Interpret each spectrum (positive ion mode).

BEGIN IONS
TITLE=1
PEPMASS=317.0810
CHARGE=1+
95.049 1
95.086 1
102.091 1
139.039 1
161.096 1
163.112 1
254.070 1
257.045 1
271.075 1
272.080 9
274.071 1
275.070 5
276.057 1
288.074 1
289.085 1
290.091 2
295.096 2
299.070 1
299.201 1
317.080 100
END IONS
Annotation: Precursor loses C2H2O to 275.070. Small ions: 163.112 C11H15O+, 139.039 C7H7O3+, 102.091 C5H12NO+, 95.086 C7H11+, 95.049 C6H7O+. Formula: undetermined. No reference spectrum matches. Retention 278 s.

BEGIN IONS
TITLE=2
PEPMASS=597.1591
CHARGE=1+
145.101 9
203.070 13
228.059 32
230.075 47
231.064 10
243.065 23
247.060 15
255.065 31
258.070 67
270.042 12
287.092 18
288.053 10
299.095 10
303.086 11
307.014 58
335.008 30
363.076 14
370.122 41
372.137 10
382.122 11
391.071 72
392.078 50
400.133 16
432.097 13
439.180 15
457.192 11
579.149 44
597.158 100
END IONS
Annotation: The ion is C30H29O13+. A better scan would help confirm this. Retention 282 s.

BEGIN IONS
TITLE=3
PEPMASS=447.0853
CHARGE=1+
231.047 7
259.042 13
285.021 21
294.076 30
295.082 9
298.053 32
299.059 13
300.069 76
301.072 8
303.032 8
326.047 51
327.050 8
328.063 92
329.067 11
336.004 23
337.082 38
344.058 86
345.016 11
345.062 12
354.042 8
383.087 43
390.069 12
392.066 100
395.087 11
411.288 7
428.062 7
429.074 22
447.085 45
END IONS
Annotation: Likely formula C20H18N2O8S ([M+H]+, ion C20H19N2O8S+). Retention 281 s.
Annotated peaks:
- 231.047 C13H11O2S+
- 259.042 C14H11O3S+ (C6H8N2O5 lost)
- 285.021 C15H9O4S+ (C5H10N2O4 lost)
- 294.076 C17H12NO4+ (C3H7NO4S lost)
- 298.053 C16H12NO3S+ (C4H7NO5 lost)
- 300.069 C16H14NO3S+ (C4H5NO5 lost)
- 303.032 C15H11O5S+ (C5H8N2O3 lost)
- 326.047 C17H12NO4S+ (C3H7NO4 lost)
- 328.063 C17H14NO4S+ (C3H5NO4 lost)
- 336.004 C13H8N2O7S+•
- 337.082 C18H13N2O5+ (C2H6O3S lost)
- 344.058 C17H14NO5S+ (C3H5NO3 lost)
- 345.016 C15H9N2O6S+ (C5H10O2 lost)
- 354.042 C18H12NO5S+ (C2H7NO3 lost)
- 383.087 C19H15N2O7+ (CH4OS lost)
- 392.066 C17H16N2O7S+•
- 395.087 C20H15N2O7+ (H4OS lost)
- 429.074 C20H17N2O7S+ (H2O lost)
- 447.085 precursor

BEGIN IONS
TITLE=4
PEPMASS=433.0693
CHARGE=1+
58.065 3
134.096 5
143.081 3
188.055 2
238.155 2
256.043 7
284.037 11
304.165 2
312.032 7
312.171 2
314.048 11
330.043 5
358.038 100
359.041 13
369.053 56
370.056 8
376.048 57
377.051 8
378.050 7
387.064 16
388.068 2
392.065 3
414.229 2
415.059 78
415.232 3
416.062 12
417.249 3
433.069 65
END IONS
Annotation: Tentative composition C19H17N2O8S+. A better scan would help confirm this. Retention 277 s.
Annotated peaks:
- 134.096 C9H12N+
- 256.043 C14H10NO2S+ (C5H7NO6 lost)
- 284.037 C15H10NO3S+ (C4H7NO5 lost)
- 312.032 C16H10NO4S+ (C3H7NO4 lost)
- 314.048 C16H12NO4S+ (C3H5NO4 lost)
- 330.043 C16H12NO5S+ (C3H5NO3 lost)
- 358.038 C17H12NO6S+ (C2H5NO2 lost)
- 369.053 C18H13N2O5S+ (CH2O2 + H2O lost)
- 376.048 C17H14NO7S+ (C2H3NO lost)
- 387.064 C18H15N2O6S+ (CH2O2 lost)
- 415.059 C19H15N2O7S+ (H2O lost)
- 433.069 precursor

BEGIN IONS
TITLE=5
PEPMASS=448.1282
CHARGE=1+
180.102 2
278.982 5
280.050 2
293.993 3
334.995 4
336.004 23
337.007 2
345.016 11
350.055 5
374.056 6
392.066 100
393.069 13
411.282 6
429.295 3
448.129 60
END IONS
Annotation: Reads as metal adduct ion. Retention 275 s.

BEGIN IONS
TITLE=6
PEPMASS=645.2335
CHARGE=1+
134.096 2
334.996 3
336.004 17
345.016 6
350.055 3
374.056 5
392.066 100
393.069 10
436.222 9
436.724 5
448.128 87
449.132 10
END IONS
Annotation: Tentative composition C33H39O13+. What was isolated is the M+2 isotope of that ion. Retention 277 s.

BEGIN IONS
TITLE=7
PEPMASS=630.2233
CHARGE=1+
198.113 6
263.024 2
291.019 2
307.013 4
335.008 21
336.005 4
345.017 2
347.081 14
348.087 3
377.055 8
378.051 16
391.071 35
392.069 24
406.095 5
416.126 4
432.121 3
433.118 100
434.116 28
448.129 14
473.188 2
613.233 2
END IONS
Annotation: Ranked ion formulas (unconfirmed): C37H32N3O7+ (98% of fragment height). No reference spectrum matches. Retention 282 s.

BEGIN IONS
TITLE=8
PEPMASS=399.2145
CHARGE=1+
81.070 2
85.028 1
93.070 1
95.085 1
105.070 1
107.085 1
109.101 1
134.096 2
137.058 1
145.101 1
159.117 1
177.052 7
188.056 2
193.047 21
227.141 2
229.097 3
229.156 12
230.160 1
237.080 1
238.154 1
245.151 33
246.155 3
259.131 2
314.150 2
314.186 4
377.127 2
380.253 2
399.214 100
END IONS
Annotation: Likely formula C22H32O5 ([M+Na]+, ion C22H32NaO5+). A better scan would help confirm this. Retention 276 s.
Annotated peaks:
- 81.070 C6H9+
- 85.028 C4H5O2+
- 107.085 C8H11+
- 109.101 C8H13+
- 137.058 C6H10NaO2+
- 177.052 C8H10NaO3+
- 193.047 C8H10NaO4+
- 227.141 C14H20NaO+ (C8H12O4 lost)
- 229.156 C14H22NaO+ (C8H10O4 lost)
- 245.151 C14H22NaO2+ (C8H10O3 lost)
- 259.131 C14H20NaO3+ (C8H12O2 lost)
- 314.186 C18H27NaO3+•
- 399.214 precursor

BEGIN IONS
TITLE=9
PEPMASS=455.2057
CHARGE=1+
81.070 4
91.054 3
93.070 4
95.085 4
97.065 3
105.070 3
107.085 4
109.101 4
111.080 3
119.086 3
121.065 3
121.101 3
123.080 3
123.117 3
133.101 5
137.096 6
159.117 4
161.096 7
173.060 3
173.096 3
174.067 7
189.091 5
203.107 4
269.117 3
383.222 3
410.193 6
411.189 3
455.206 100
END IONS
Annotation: Likely formula C22H32N4O4 ([M+K]+, ion C22H32KN4O4+). Another ion of the same compound would help confirm this. Retention 278 s.
Annotated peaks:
- 81.070 C6H9+
- 91.054 C7H7+
- 93.070 C7H9+
- 95.085 C7H11+
- 97.065 C6H9O+
- 105.070 C8H9+
- 107.085 C8H11+
- 109.101 C8H13+
- 111.080 C7H11O+
- 119.086 C9H11+
- 121.065 C8H9O+
- 121.101 C9H13+
- 123.080 C8H11O+
- 123.117 C9H15+
- 133.101 C10H13+
- 137.096 C9H13O+
- 159.117 C12H15+
- 161.096 C11H13O+
- 173.060 C11H9O2+
- 173.096 C12H13O+
- 174.067 C9H13KN+
- 189.091 C12H13O2+
- 203.107 C13H15O2+
- 455.206 precursor

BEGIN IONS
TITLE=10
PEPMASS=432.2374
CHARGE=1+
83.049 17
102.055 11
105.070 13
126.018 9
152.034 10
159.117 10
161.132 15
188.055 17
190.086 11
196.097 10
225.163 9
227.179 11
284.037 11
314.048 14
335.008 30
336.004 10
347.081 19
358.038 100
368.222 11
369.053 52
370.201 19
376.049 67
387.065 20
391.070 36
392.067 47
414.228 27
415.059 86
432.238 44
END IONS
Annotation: Tentative composition C24H34NO6+. Much of the strong signal is not assigned to this ion. Retention 285 s.

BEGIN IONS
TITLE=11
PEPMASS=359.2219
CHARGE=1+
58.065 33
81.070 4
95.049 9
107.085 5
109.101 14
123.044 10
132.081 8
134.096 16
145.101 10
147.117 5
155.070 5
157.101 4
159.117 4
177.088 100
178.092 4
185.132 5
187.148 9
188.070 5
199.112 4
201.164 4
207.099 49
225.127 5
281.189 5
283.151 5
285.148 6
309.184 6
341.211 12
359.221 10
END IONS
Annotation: Likely formula C22H30O4 ([M+H]+, ion C22H31O4+). Much of the strong signal is not assigned to this ion. Retention 276 s.

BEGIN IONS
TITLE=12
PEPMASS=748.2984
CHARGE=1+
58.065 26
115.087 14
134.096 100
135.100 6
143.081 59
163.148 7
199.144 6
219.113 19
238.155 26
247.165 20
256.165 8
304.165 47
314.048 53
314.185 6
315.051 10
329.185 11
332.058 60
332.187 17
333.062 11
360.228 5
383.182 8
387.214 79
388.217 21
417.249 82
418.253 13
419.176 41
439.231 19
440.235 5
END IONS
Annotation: Small ions: 163.148 C12H19+, 143.081 C6H11N2O2+, 134.096 C9H12N+, 115.087 C5H11N2O+, 58.065 C3H8N+. Formula: undetermined. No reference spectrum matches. Retention 278 s.

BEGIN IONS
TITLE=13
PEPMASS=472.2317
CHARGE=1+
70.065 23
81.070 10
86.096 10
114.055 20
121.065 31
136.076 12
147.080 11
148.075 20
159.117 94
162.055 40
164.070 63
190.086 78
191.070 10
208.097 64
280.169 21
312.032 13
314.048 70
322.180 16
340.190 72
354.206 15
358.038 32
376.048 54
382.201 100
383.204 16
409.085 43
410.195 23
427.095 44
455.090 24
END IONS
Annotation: Tentative composition C26H34NO7+. Retention 279 s.
Annotated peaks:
- 70.065 C4H8N+
- 81.070 C6H9+
- 86.096 C5H12N+
- 114.055 C5H8NO2+
- 121.065 C8H9O+
- 136.076 C8H10NO+
- 147.080 C10H11O+
- 148.075 C9H10NO+
- 159.117 C12H15+
- 162.055 C9H8NO2+
- 164.070 C9H10NO2+
- 190.086 C11H12NO2+
- 191.070 C11H11O3+
- 208.097 C11H14NO3+
- 280.169 C19H22NO+ (C7H12O6 lost)
- 322.180 C21H24NO2+ (C5H10O5 lost)
- 340.190 C21H26NO3+ (C5H8O4 lost)
- 354.206 C22H28NO3+ (C4H6O4 lost)
- 382.201 C23H28NO4+ (C3H6O3 lost)
- 410.195 C24H28NO5+ (C2H6O2 lost)

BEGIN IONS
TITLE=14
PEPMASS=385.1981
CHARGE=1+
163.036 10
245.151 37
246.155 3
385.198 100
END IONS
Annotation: Likely formula C21H30O5 ([M+Na]+, ion C21H30NaO5+). Retention 284 s.
Structure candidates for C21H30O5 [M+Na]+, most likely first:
- Talarolutin A, CC1CC(=O)C2=C(O1)OC1(C)CCC3C(C)(C)C(O)CC(=O)C3(C)C1C2: 0.06
- CC1CC(=O)C2=C(O1)OC1(C)CCC3(O)C(C)(C)CCC(=O)C3(C)C1C2: 0.04
- other: 0.90
Annotated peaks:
- 163.036 C7H8NaO3+
- 245.151 C14H22NaO2+ (C7H8O3 lost)
- 385.198 precursor

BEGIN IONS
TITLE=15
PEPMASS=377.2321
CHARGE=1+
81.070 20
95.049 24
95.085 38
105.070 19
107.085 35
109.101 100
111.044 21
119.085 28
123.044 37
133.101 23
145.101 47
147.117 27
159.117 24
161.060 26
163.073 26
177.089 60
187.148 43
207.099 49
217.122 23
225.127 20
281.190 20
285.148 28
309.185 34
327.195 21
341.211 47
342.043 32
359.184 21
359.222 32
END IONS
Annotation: Likely formula C22H32O5 ([M+H]+, ion C22H33O5+). A better scan would help confirm this. Retention 276 s.
Annotated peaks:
- 81.070 C6H9+
- 95.049 C6H7O+
- 95.085 C7H11+
- 105.070 C8H9+
- 107.085 C8H11+
- 109.101 C8H13+
- 111.044 C6H7O2+
- 119.085 C9H11+
- 123.044 C7H7O2+
- 133.101 C10H13+
- 145.101 C11H13+
- 147.117 C11H15+
- 159.117 C12H15+
- 161.060 C10H9O2+
- 187.148 C14H19+ (C8H14O5 lost)
- 217.122 C14H17O2+ (C8H16O3 lost)
- 281.190 C20H25O+ (C2H8O4 lost)
- 309.185 C21H25O2+ (CH8O3 lost)
- 327.195 C21H27O3+ (CH6O2 lost)
- 341.211 C22H29O3+ (2 H2O lost)
- 359.222 C22H31O4+ (H2O lost)

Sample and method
Organism or sample type: Alternaria
Instrument: Q Exactive
Sample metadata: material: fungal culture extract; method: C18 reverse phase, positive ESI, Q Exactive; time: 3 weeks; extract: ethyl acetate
Project: Chemical and Genetic Fungal Diversity
Tags: LCMS, ALTERNARIA
